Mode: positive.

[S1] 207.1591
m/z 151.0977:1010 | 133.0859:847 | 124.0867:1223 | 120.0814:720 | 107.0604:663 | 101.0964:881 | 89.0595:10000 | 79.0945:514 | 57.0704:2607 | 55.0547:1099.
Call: Fragments with one fitting formula: 151.0977 C7H11N4+, 133.0859 C6H13O3+, 124.0867 C6H10N3+, 107.0604 C6H7N2+, 101.0964 C6H13O+, 89.0595 C4H9O2+, 57.0704 C4H9+. Often a marker: 89.0595 (polyethylene glycol unit); isomers are possible. Eluted at 13.2 min.

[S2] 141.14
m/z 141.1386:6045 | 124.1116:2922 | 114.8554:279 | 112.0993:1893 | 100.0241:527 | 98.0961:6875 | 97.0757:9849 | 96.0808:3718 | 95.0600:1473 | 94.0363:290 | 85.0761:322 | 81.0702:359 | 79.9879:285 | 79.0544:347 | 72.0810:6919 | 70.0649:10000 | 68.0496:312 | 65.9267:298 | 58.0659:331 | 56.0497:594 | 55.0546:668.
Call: Fragments with one fitting formula: 124.1116 C8H14N+, 98.0961 C6H12N+, 97.0757 C5H9N2+, 96.0808 C6H10N+, 72.0810 C4H10N+, 70.0649 C4H8N+, 56.0497 C3H6N+, 55.0546 C4H7+. Often a marker: 70.0649 (proline immonium); isomers are possible. Eluted at 13.3 min.

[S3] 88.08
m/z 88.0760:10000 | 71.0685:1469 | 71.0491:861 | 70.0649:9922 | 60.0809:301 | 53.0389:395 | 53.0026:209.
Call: Not annotated. Eluted at 13.3 min.

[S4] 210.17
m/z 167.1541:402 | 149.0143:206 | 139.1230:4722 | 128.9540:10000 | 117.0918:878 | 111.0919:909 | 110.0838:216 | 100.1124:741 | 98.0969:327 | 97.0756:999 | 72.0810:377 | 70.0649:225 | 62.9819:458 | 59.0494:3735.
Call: Fragments with one fitting formula: 139.1230 C8H15N2+, 111.0919 C6H11N2+, 97.0756 C5H9N2+. Eluted at 13.3 min.

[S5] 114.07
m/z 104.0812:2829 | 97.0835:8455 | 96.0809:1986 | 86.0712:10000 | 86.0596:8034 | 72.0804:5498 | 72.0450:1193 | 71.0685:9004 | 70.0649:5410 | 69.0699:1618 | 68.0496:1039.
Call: Unknown. Eluted at 13.2 min.

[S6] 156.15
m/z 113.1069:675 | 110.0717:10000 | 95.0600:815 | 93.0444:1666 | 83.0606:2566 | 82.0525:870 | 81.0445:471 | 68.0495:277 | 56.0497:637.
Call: Fragments with one fitting formula: 113.1069 C6H13N2+, 83.0606 C4H7N2+, 56.0497 C3H6N+. Eluted at 13.2 min.

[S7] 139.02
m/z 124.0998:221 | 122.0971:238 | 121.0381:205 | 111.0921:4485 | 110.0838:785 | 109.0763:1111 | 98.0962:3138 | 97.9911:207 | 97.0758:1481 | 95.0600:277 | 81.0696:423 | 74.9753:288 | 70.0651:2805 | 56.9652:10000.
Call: Not annotated. Eluted at 13.3 min.

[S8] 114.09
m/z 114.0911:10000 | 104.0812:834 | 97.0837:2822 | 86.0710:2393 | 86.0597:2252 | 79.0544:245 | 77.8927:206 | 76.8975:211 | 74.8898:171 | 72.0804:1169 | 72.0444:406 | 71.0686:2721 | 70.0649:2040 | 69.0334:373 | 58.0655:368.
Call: Fragments with one fitting formula: 86.0710 C3H8N3+, 86.0597 C4H8NO+, 72.0804 C4H10N+, 72.0444 C3H6NO+, 70.0649 C4H8N+, 69.0334 C4H5O+, 58.0655 C3H8N+. Often a marker: 70.0649 (proline immonium); isomers are possible. Eluted at 13.2 min.

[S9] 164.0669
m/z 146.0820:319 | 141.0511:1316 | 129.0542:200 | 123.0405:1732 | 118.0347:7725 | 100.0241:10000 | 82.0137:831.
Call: Probably not a sample metabolite as such: magnesium adduct ion, MgC6H10N3O+. Eluted at 13.2 min.

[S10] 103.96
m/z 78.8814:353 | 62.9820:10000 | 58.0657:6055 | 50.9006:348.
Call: Likely inorganic or metal-containing ion. Eluted at 13.1 min.

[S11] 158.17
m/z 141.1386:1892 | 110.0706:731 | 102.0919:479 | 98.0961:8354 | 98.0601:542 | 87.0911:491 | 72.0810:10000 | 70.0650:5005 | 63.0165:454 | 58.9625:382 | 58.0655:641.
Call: Unknown. Eluted at 13.2 min.

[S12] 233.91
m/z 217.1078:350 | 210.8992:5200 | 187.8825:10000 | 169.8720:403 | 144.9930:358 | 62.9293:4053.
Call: Likely inorganic or metal-containing ion. Eluted at 13.3 min.

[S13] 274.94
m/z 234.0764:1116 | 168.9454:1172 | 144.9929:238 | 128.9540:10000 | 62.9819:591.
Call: Likely inorganic or metal-containing ion. Eluted at 13.3 min.

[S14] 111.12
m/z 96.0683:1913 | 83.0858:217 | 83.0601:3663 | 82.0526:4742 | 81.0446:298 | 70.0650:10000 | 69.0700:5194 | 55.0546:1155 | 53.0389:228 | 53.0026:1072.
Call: Unassigned. Eluted at 13.3 min.

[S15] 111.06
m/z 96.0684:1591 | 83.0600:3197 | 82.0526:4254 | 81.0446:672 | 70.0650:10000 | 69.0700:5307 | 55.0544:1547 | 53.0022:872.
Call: No confident match or formula. Eluted at 13.4 min.

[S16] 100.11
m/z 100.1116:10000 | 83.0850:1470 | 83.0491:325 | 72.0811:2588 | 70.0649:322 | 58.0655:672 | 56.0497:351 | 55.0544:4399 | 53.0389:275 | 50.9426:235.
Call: Fragments with one fitting formula: 83.0850 C6H11+, 70.0649 C4H8N+. Eluted at 13.2 min.

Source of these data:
Organism: Homo sapiens
Mass spectrometer: Q Exactive
Material: urine
Clinical group: resistant hypertension patients
Smoking: ExSmoker
Extract: chloroform/methanol/water (1:3:1)
Method: pHILIC, Q Exactive, positive mode MS/MS
Dataset: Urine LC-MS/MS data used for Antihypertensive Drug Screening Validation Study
